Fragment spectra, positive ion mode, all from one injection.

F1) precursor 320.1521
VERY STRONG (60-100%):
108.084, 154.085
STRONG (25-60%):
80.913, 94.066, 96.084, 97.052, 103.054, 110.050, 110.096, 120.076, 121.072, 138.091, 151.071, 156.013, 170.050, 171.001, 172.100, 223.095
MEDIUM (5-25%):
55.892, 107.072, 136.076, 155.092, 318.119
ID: [M+H]+ of C17H21NO5; best candidate, uncertain: Scopolamine-N-oxide, C[N+]1([O-])C2CC(OC(=O)C(CO)c3ccccc3)CC1C1OC12. Elutes at 2.7 min.

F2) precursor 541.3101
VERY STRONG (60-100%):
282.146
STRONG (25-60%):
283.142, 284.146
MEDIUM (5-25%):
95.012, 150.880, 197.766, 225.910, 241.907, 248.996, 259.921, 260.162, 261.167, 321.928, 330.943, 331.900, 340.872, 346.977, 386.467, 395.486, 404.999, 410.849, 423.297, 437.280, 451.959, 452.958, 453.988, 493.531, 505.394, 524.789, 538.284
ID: Best ion formula, uncertain: C32H42N2NaO4+. Another ion of the same compound would help confirm this. Much of the strong signal is not assigned to this ion. Elutes at 3.7 min.

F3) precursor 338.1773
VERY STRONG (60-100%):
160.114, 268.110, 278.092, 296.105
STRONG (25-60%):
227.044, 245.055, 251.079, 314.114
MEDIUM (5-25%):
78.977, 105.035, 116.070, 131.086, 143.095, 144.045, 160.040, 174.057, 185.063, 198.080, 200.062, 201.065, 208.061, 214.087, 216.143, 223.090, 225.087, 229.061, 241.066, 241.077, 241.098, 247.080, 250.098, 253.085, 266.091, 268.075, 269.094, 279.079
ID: Best ion formula, uncertain: C21H24NO3+. This scan alone may not settle the call. Much of the strong signal is not assigned to this ion. Elutes at 4.0 min.

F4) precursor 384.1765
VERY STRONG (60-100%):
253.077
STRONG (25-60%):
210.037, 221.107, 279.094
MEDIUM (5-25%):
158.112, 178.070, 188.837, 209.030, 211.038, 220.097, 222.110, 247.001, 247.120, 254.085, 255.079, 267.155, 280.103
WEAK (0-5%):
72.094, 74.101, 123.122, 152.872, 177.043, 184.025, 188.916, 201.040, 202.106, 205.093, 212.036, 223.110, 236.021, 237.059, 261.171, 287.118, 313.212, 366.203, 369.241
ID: [M+H]+ of C21H25N3O2S, probably Quetiapine, OCCOCCN1CCN(C2=Nc3ccccc3Sc3ccccc32)CC1. Class: Benzothiazepines. (p = 0.89). Elutes at 3.7 min.
Peaks:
178.070: C10H12NS+
210.037: C13H8NS+ (piece *C1=Nc2ccccc2Sc2ccccc21)
221.107: C15H13N2+
247.120: C17H15N2+
253.077: C15H13N2S+
279.094: C17H15N2S+
Candidates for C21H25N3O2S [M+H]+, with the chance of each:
Quetiapine, OCCOCCN1CCN(C2=Nc3ccccc3Sc3ccccc32)CC1 (0.89)
none of these (0.11)

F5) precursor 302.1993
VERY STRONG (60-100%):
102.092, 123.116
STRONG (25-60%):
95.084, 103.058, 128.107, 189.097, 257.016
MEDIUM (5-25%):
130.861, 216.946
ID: C15H28NO5+; most likely C15H27NO5 as [M+H]+. No structure assigned. This scan alone may not settle the call. (p = 0.86). Elutes at 2.7 min.
Peaks:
95.084: C7H11+
102.092: C5H12NO+
123.116: C9H15+
128.107: C7H14NO+
Candidates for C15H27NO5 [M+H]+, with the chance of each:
CC1(C)CC(OC(=O)CCC(=O)O)CC(C)(C)N1CCO (0.39)
CCON1C(C)(C)CC(OC(=O)CCC(=O)O)CC1(C)C (0.08)
CC(O)N1C(C)(C)CC(OC(=O)CCC(=O)O)CC1(C)C (0.04)
none of these (0.49)

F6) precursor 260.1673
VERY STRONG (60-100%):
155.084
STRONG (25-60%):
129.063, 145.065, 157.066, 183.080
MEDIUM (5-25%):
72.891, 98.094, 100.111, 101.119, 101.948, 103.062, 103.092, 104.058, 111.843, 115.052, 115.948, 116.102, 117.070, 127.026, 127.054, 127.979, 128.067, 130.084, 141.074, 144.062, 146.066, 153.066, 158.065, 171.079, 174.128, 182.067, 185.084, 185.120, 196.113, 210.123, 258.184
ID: C16H22NO2+; most likely C16H21NO2 as [M+H]+. No structure assigned. Much of the strong signal is not assigned to this ion. Elutes at 3.5 min.

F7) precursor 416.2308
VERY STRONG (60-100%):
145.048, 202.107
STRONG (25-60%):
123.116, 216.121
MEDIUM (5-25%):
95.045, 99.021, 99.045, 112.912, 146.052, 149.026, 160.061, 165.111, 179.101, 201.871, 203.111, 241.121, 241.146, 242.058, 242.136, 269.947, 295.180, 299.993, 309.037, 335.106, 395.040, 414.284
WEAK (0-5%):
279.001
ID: C20H34NO8+; most likely C20H33NO8 as [M+H]+. No structure assigned. This scan alone may not settle the call. (p = 0.90). Elutes at 3.2 min.
Peaks:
99.045: C5H7O2+
123.116: C9H15+
145.048: C6H9O4+
160.061: C6H10NO4+
165.111: C7H17O4+
202.107: C9H16NO4+
216.121: C10H18NO4+
242.136: C12H20NO4+
Candidates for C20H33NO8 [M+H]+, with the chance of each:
COC(=O)CCC(=O)OCCN1C(C)(C)CC(OC(=O)CCC(=O)O)CC1(C)C (in silico) (0.16)
none of these (0.84)

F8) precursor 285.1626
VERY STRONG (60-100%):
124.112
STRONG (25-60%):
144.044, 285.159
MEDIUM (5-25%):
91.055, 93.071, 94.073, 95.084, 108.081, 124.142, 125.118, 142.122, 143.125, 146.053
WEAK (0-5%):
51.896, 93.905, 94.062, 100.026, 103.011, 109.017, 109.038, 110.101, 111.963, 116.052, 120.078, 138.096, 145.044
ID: [M+H]+ of C17H20N2O2; a weak lead is tropisetron, CN1C2CCC1CC(OC(=O)c1c[nH]c3ccccc13)C2 or something close to it. (p = 0.69). Elutes at 3.4 min.
Peaks:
91.055: C7H7+
93.071: C7H9+
95.084: C7H11+
108.081: C7H10N+
124.112: C8H14N+
142.122: C8H16NO+
144.044: C9H6NO+
285.159: C17H21N2O2+ precursor
Candidates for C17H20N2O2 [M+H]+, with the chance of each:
tropisetron, CN1C2CCC1CC(OC(=O)c1c[nH]c3ccccc13)C2 (0.34)
CN1C2CCC1CC(OC(=O)C1C=Nc3ccccc31)C2 (0.24)
CN1C2CCCC1C(OC(=O)c1c[nH]c3ccccc13)C2 (0.04)
none of these (0.38)

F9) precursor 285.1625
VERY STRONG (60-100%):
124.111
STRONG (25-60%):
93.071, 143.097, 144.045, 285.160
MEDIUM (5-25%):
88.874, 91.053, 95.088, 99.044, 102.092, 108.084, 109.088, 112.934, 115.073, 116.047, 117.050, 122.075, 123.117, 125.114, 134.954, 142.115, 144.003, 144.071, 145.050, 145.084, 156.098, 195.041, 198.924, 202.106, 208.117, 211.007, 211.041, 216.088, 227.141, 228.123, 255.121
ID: [M+H]+ of C17H20N2O2; a weak lead is tropisetron, CN1C2CCC1CC(OC(=O)c1c[nH]c3ccccc13)C2 or something close to it. Class: Indoles and derivatives. (p = 0.58). Elutes at 3.3 min.
Peaks:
91.053: C7H7+
93.071: C7H9+
99.044: C5H7O2+
102.092: C5H12NO+
115.073: C6H11O2+
123.117: C9H15+
124.111: C8H14N+
144.045: C9H6NO+
227.141: C16H19O+
285.160: C17H21N2O2+ precursor
Candidates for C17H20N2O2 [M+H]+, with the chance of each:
CN1C2CCC1CC(OC(=O)C1C=Nc3ccccc31)C2 (0.20)
tropisetron, CN1C2CCC1CC(OC(=O)c1c[nH]c3ccccc13)C2 (0.19)
none of these (0.61)

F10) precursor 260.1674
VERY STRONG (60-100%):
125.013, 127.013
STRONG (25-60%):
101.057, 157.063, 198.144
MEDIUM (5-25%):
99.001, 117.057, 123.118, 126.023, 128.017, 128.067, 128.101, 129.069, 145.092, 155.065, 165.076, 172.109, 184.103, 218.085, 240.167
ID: Best ion formula, uncertain: C16H22NO2+. This scan alone may not settle the call. Much of the strong signal is not assigned to this ion. Elutes at 3.8 min.

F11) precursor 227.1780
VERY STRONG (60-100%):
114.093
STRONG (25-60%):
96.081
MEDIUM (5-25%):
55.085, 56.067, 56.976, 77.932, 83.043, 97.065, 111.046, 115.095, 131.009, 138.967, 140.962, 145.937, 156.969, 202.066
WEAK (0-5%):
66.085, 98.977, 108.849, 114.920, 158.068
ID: Best ion formula, uncertain: C12H23N2O2+. This scan alone may not settle the call. (p = 0.88). Elutes at 2.6 min.
Peaks:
96.081: C6H10N+
97.065: C6H9O+
114.093: C6H12NO+

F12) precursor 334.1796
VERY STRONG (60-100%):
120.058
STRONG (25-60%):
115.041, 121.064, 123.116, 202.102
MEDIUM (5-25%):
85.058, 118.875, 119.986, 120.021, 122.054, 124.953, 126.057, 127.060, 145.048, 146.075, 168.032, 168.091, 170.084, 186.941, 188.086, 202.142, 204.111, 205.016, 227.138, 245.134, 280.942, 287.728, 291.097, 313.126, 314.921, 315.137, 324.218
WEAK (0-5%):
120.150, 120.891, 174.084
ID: [M+Na]+ of C20H25NO2; best candidate, uncertain: Adiphenine, CCN(CC)CCOC(=O)C(c1ccccc1)c1ccccc1. Another ion of the same compound would help confirm this. (p = 0.51). Elutes at 3.2 min.
Peaks:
121.064: C8H9O+
123.116: C9H15+
126.057: C6H8NO2+
227.138: C14H20NaO+
245.134: C19H17+

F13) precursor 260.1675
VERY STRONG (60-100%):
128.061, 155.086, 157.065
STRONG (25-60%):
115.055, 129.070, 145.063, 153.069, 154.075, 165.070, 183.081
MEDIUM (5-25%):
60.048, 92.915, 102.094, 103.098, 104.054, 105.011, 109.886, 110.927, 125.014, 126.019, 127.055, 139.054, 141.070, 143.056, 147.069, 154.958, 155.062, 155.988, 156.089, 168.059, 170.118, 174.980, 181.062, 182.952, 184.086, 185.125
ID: Best ion formula, uncertain: C16H22NO2+. (p = 0.69). Elutes at 3.8 min.
Peaks:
115.055: C9H7+
127.055: C10H7+
129.070: C10H9+
139.054: C11H7+
141.070: C11H9+
145.063: C10H9O+
155.086: C12H11+
157.065: C11H9O+
165.070: C13H9+
170.118: C9H16NO2+
183.081: C13H11O+

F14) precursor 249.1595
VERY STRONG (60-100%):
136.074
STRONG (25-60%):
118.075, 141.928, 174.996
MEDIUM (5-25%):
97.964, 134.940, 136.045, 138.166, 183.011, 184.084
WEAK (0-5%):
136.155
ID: Ion formula C12H22N2NaO2+; adduct and structure open. This scan alone may not settle the call. Much of the strong signal is not assigned to this ion. Elutes at 2.6 min.

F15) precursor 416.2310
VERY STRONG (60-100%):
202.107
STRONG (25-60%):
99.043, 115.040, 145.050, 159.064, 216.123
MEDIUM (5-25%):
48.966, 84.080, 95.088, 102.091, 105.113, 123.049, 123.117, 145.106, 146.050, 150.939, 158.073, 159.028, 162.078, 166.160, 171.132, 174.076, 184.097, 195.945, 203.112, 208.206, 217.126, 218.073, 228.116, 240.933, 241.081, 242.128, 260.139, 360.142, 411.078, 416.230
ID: C20H34NO8+; most likely C20H33NO8 as [M+H]+. No structure assigned. This scan alone may not settle the call. (p = 0.92). Elutes at 3.2 min.
Peaks:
84.080: C5H10N+
99.043: C5H7O2+
102.091: C5H12NO+
115.040: C5H7O3+
123.117: C9H15+
145.050: C6H9O4+
159.028: C6H7O5+
159.064: C7H11O4+
166.160: C11H20N+
174.076: C7H12NO4+
184.097: C9H14NO3+
202.107: C9H16NO4+
208.206: C14H26N+
216.123: C10H18NO4+
416.230: C20H34NO8+ precursor
Candidates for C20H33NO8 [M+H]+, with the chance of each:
COC(=O)CCC(=O)OCCN1C(C)(C)CC(OC(=O)CCC(=O)O)CC1(C)C (in silico) (0.16)
none of these (0.84)

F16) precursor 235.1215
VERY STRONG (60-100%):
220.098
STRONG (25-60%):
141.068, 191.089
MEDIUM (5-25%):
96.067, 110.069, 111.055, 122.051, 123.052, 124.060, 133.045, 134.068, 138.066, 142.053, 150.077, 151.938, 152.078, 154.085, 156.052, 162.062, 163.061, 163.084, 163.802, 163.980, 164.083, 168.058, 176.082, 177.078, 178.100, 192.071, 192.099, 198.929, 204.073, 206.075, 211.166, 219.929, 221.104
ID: Best ion formula, uncertain: C11H15N4O2+. Much of the strong signal is not assigned to this ion. Elutes at 3.7 min.

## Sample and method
Acquired on: maXis
Sample: run type: standard; extract: methanol; dose: 10 µM
Study: NIH Pharmacologically Active Library
Repository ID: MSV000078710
